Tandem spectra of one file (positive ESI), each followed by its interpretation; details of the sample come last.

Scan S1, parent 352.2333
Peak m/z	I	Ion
79.0544	8.3	C6H7+
85.0648	8.9	C5H9O+
90.9767	5.0
95.0856	8.5	C7H11+
97.0650	100.0	C6H9O+
101.0599	10.3	C5H9O2+
111.0806	7.0	C7H11O+
113.0599	10.0	C6H9O2+
123.0805	44.8
Best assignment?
C16H34NO7+; most likely C16H30O7 as [M+NH4]+. No structure assigned. (p = 0.86). tR 7.5 min.

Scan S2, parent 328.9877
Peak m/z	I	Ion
80.9480	14.7
82.9450	7.5
97.0651	6.7	C6H9O+
98.9843	63.8
107.0259	77.2
113.0595	5.4	C6H9O2+
123.0803	11.3
124.9998	15.6
160.9766	56.2
222.9690	100.0
311.2769	13.5
315.1878	6.7
315.2396	7.0
315.2714	7.8
Which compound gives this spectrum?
[M+H]+ of C8H16Cl3O5P, probably 2-(2-chloroethoxy)ethyl bis(2-chloroethyl) phosphate, O=P(OCCCl)(OCCCl)OCCOCCCl. Likely class: Organic phosphoric acids and derivatives. (p = 0.72). tR 7.6 min.
Chance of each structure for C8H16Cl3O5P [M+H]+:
0.72 2-(2-chloroethoxy)ethyl bis(2-chloroethyl) phosphate, O=P(OCCCl)(OCCCl)OCCOCCCl
0.28 none of these

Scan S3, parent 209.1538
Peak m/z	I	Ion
80.9481	41.0
82.9452	38.4
107.0856	22.1	C8H11+
111.0806	19.4	C7H11O+ (C6H10O lost)
121.1015	18.5	C9H13+ (C4H8O2 lost)
123.0803	22.3
131.0857	17.8	C10H11+ (C3H10O2 lost)
133.1013	31.4	C10H13+ (C3H8O2 lost)
135.0806	19.6	C9H11O+ (C4H10O lost)
145.1015	21.8	C11H13+ (C2H8O2 lost)
149.0963	35.1	C10H13O+ (C3H8O lost)
173.1326	26.3	C13H17+ (2 H2O lost)
191.1435	25.7	C13H19O+ (H2O lost)
209.1536	100.0	C13H21O2+ precursor
Best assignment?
C13H21O2+; most likely C13H20O2 as [M+H]+. No structure assigned. (p = 0.71). tR 8.1 min.
Chance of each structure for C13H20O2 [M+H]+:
0.16 CC(=O)C=CC12OC1(C)CCCC2(C)C
0.03 hydroxy-beta-ionone, CC(=O)C=CC1=C(C)CC(O)CC1(C)C
0.81 none of these

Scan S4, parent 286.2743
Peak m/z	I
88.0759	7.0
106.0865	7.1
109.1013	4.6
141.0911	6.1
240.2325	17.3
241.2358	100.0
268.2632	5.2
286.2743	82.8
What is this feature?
C17H36NO2+; most likely C17H35NO2 as [M+H]+. No structure assigned. tR 8.1 min.

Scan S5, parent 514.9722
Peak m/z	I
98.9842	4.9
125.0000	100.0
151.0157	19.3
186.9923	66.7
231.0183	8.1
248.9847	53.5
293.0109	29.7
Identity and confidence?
Tentative composition C12H25Cl4O9P2+. Likely class: Organic phosphoric acids and derivatives. (p = 0.62). tR 8.2 min.
Chance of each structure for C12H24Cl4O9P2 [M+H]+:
0.39 O=P(OCCCl)(OCCCl)OCCOCCOP(=O)(OCCCl)OCCCl
0.61 none of these

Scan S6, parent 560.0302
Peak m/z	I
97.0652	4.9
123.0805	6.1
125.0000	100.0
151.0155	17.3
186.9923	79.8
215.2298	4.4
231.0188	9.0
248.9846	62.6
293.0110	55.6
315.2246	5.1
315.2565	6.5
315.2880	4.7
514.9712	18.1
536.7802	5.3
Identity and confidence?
Mass differences fit C2H7N to 514.9712. No formula scored well. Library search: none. tR 8.2 min.

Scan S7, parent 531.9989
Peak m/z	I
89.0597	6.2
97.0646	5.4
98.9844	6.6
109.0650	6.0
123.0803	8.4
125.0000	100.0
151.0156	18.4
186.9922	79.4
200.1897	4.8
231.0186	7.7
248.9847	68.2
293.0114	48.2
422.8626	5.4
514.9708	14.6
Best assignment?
Fragments with one fitting formula: 109.0650 C7H9O+, 97.0646 C6H9O+, 89.0597 C4H9O2+. No formula scored well. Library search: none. tR 8.2 min.

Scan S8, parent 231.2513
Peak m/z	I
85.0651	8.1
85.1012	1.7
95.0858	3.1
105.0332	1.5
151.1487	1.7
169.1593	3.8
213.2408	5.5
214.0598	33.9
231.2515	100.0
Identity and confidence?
Mass differences fit H2O to 213.2408. No formula scored well. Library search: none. tR 8.2 min.

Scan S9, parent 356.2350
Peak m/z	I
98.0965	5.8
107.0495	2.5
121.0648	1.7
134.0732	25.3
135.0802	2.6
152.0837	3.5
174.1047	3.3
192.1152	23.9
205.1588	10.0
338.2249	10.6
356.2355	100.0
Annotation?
Mass differences fit H2O to 338.2249. Fragments with one fitting formula: 135.0802 C9H11O+, 121.0648 C8H9O+, 107.0495 C7H7O+, 98.0965 C6H12N+. Tentative formulas, best first: C19H35NO3P+ 0.27. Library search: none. tR 8.2 min.

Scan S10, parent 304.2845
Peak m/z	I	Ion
85.1013	18.1	C6H13+
86.0602	4.2	C4H8NO+
90.9767	3.4
93.0697	3.1	C7H9+
97.0645	3.7	C6H9O+
99.0804	4.7	C6H11O+
109.1013	3.0	C8H13+
111.1167	4.3	C8H15+
121.1006	3.5	C9H13+
122.0813	72.6	C4H12NO3+
304.2846	100.0	C17H38NO3+ precursor
Annotation?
C17H38NO3+; most likely C17H37NO3 as [M+H]+. No structure assigned. (p = 0.76). tR 8.2 min.
Chance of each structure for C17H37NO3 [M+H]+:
0.46 N,N-bis(2-hydroxyethyl)tridecan-1-amine oxide, CCCCCCCCCCCCC[N+]([O-])(CCO)CCO
0.54 none of these

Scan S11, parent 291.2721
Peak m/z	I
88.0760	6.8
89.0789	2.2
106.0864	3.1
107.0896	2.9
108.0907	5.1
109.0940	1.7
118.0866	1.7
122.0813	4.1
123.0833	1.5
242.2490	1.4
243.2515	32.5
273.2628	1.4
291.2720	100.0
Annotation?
Fragments with one fitting formula: 88.0760 C4H10NO+. No formula scored well. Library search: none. tR 8.3 min.

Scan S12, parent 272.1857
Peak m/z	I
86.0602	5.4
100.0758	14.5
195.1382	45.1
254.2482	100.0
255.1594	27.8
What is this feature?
Composition C14H26NO4+; not identified further. A better scan would help confirm this. tR 8.4 min.

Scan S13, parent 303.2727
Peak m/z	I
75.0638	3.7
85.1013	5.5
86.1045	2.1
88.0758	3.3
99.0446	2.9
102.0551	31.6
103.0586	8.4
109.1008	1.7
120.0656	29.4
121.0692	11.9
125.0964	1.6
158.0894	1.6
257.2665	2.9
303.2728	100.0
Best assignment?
[M+H]+ of C17H35NO3; probably CCCCCCCCCCCCCNC(C(=O)O)C(C)O or a near isomer. What was isolated is the M+1 isotope of that ion. (p = 0.76). tR 8.4 min.

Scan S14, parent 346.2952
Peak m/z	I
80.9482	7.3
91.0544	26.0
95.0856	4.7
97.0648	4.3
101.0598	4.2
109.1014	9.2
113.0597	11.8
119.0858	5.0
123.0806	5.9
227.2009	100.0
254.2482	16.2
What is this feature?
Tentative formulas, best first: C19H40NO4+ 0.87. If right, neutral C19H36O4, [M+NH4]+. Under C19H40NO4+: fragment formulas: 254.2482 C16H32NO+, 227.2009 C14H27O2+, 119.0858 C9H11+, 113.0597 C6H9O2+, 109.1014 C8H13+, 101.0598 C5H9O2+, 97.0648 C6H9O+, 95.0856 C7H11+, 91.0544 C7H7+. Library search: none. tR 8.7 min.

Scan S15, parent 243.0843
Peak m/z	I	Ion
81.0700	4.4	C6H9+
95.0855	5.3	C7H11+
184.8894	7.3
211.0580	5.1	C14H11S+ (CH4O lost)
226.0814	100.0	C15H14S+•
243.0843	78.4	C15H15OS+ precursor
Best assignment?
C15H15OS+; most likely C15H14OS as [M+H]+. No structure assigned. (p = 0.85). tR 8.7 min.
Chance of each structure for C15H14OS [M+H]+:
0.10 9,9-dimethylthioxanthene 10-oxide, CC1(C)c2ccccc2S(=O)c2ccccc21
0.07 2,7-dimethyl-9H-thioxanthene 10-oxide, Cc1ccc2c(c1)Cc1cc(C)ccc1S2=O
0.04 2-ethyl-8-methyldibenzothiophene 5-oxide, CCc1ccc2c(c1)-c1cc(C)ccc1S2=O
0.04 1,2-dimethyl-9H-thioxanthene 10-oxide, Cc1ccc2c(c1C)Cc1ccccc1S2=O
0.75 none of these

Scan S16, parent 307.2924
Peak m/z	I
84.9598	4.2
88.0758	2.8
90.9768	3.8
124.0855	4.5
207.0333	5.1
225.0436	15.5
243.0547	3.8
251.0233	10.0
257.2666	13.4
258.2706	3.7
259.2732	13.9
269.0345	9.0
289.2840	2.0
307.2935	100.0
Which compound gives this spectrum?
Fragments with one fitting formula: 88.0758 C4H10NO+. No formula scored well. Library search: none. tR 8.9 min.

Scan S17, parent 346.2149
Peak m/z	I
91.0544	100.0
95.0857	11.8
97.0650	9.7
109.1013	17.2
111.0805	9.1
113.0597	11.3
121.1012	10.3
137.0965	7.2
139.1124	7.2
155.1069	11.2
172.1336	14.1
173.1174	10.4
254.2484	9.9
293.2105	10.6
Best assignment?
Fragments with one fitting formula: 173.1174 C9H17O3+, 172.1336 C9H18NO2+, 155.1069 C9H15O2+, 139.1124 C9H15O+, 137.0965 C9H13O+, 121.1012 C9H13+, 113.0597 C6H9O2+, 111.0805 C7H11O+, 109.1013 C8H13+, 97.0650 C6H9O+, 95.0857 C7H11+, 91.0544 C7H7+. No formula scored well. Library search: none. tR 9.2 min.

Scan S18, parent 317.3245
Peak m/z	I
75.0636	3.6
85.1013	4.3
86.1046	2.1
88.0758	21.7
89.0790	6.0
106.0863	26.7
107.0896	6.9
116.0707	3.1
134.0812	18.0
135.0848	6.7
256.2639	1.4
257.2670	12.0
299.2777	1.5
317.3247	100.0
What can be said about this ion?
Fragments with one fitting formula: 116.0707 C5H10NO2+, 106.0863 C4H12NO2+, 88.0758 C4H10NO+, 85.1013 C6H13+. No formula scored well. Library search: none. tR 9.3 min.

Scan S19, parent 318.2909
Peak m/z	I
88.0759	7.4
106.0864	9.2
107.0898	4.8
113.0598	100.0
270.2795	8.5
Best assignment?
Fragments with one fitting formula: 113.0598 C6H9O2+, 106.0864 C4H12NO2+, 88.0759 C4H10NO+. No formula scored well. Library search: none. tR 9.3 min.

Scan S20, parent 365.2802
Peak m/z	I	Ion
90.9767	10.6
97.0652	9.5	C6H9O+
109.1014	25.5	C8H13+
119.0864	8.0	C9H11+
121.1010	9.2	C9H13+
123.0806	19.4
137.0960	9.9	C9H13O+
141.0913	7.9	C8H13O2+
155.1069	40.3	C9H15O2+
172.1333	100.0	C9H18NO2+
173.1175	42.1	C9H17O3+
199.1807	10.1	C11H23N2O+
307.2242	7.6
315.2654	8.2	C17H35N2O3+ (C4H2 lost)
Annotation?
Tentative composition C21H37N2O3+. (p = 0.79). tR 9.4 min.

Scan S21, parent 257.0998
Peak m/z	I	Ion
105.0336	6.1	C7H5O+
211.0576	29.5	C14H11S+ (C2H6O lost)
225.0736	4.7	C15H13S+ (CH4O lost)
240.0969	100.0	C16H16S+•
257.0994	93.0	C16H17OS+ precursor
Identity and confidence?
C16H17OS+; most likely C16H16OS as [M+H]+. No structure assigned. (p = 0.89). tR 9.6 min.
Chance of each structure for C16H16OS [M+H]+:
0.04 3-ethyl-8-methyl-6H-benzo[c]thiochromene 5-oxide, CCc1ccc2c(c1)S(=O)Cc1cc(C)ccc1-2
0.03 2,9,9-trimethylthioxanthene 10-oxide, Cc1ccc2c(c1)C(C)(C)c1ccccc1S2=O
0.03 CCc1ccc2c(c1)S(=O)c1cc(CC)ccc1-2 (in silico)
0.90 none of these

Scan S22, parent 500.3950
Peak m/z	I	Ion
85.0649	20.5	C5H9O+
87.0442	26.7	C4H7O2+
97.0649	28.2	C6H9O+
99.0442	83.6	C5H7O2+
101.0599	29.8	C5H9O2+
111.0804	32.1	C7H11O+
113.0598	98.9	C6H9O2+
123.0808	30.8
137.0956	20.4	C9H13O+
141.0548	17.9	C7H9O3+
270.2791	45.3	C17H36NO+
288.2903	100.0	C17H38NO2+
330.3008	76.7	C19H40NO3+
500.3946	34.5	C28H54NO6+ precursor
What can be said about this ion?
Tentative composition C28H54NO6+. (p = 0.82). tR 9.7 min.

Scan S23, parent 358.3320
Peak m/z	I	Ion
81.0702	5.6	C6H9+
87.0442	55.1	C4H7O2+
88.0759	16.4	C4H10NO+
95.0857	6.9	C7H11+
99.0442	15.9	C5H7O2+
109.1013	10.9	C8H13+
123.0807	5.9
123.1173	7.6	C9H15+
135.1173	7.8	C10H15+
149.0965	12.2	C10H13O+
229.1594	7.4
272.2955	6.6	C17H38NO+ (C4H6O2 lost)
298.3108	29.1	C19H40NO+ (C2H4O2 lost)
358.3325	100.0	C21H44NO3+ precursor
Which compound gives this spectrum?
Tentative composition C21H44NO3+. (p = 0.81). tR 9.7 min.

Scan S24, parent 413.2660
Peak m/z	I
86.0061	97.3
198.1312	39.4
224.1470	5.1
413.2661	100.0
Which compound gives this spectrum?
Tentative formulas, best first: C22H41N2OS2+ 0.25. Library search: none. tR 9.8 min.

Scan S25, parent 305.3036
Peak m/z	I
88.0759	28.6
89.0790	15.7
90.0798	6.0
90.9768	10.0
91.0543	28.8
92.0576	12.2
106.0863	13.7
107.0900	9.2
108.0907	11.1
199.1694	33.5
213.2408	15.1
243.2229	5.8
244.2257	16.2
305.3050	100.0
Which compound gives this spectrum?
Composition C21H38N+; not identified further. What was isolated is the M+1 isotope of that ion. tR 9.8 min.

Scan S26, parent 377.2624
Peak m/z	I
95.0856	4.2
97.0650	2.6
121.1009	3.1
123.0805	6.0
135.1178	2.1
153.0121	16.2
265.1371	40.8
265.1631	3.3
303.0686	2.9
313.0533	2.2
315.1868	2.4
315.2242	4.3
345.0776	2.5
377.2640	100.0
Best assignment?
Tentative formulas, best first: C22H37N2OS+ 0.79. If right, neutral C22H36N2OS, [M+H]+. Under C22H37N2OS+: fragment formulas: 265.1631 C16H25OS+, 265.1371 C14H21N2OS+, 153.0121 C6H5N2OS+, 135.1178 C10H15+, 121.1009 C9H13+, 97.0650 C6H9O+, 95.0856 C7H11+. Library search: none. tR 9.8 min.

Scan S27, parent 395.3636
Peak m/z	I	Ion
81.0704	5.8	C6H9+
95.0856	8.9	C7H11+
107.0853	12.8	C8H11+
113.0603	4.9	C6H9O2+
121.1013	9.2	C9H13+
123.0805	22.5
133.1011	6.5	C10H13+
139.0750	4.8	C8H11O2+
163.1487	5.4	C12H19+
180.1751	6.3	C12H22N+
197.2012	42.5	C12H25N2+
336.9219	4.7
377.3517	34.2
395.3629	100.0	C24H47N2O2+ precursor
Annotation?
Tentative composition C24H47N2O2+. (p = 0.87). tR 9.9 min.

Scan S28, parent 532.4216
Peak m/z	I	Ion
85.0651	45.4	C5H9O+
87.0443	43.0	C4H7O2+
88.0757	26.2	C4H10NO+
89.0598	25.5
97.0650	59.4	C6H9O+
99.0442	100.0	C5H7O2+
101.0599	40.9	C5H9O2+
111.0806	21.3	C7H11O+
113.0597	29.1	C6H9O2+
123.0805	29.8
270.2796	43.2	C17H36NO+
288.2903	97.3	C17H38NO2+
330.3010	84.1	C19H40NO3+
532.4224	22.6	C29H58NO7+ precursor
Identity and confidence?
Tentative composition C29H58NO7+. (p = 0.60). tR 10.0 min.

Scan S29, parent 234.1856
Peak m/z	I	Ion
95.0494	1.9	C6H7O+
105.0337	43.7	C7H5O+
178.1228	5.3	C11H16NO+ (C4H8 lost)
188.0921	11.2
217.1080	3.3
234.1856	100.0	C15H24NO+ precursor
What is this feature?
C15H24NO+; most likely C15H23NO as [M+H]+. No structure assigned. Likely class: Benzene and substituted derivatives. (p = 0.86). tR 10.0 min.
Chance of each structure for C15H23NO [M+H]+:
0.52 N,N-dibutylbenzamide, CCCCN(CCCC)C(=O)c1ccccc1
0.48 none of these

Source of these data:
Source given for the study: Ocean Environmental Samples
Instrument: Q Exactive
Method: Q Exactive LC-MS
Data set: 220420 PlumesBlooms EnvMetabOrbi
Tags: Ocean
Accession: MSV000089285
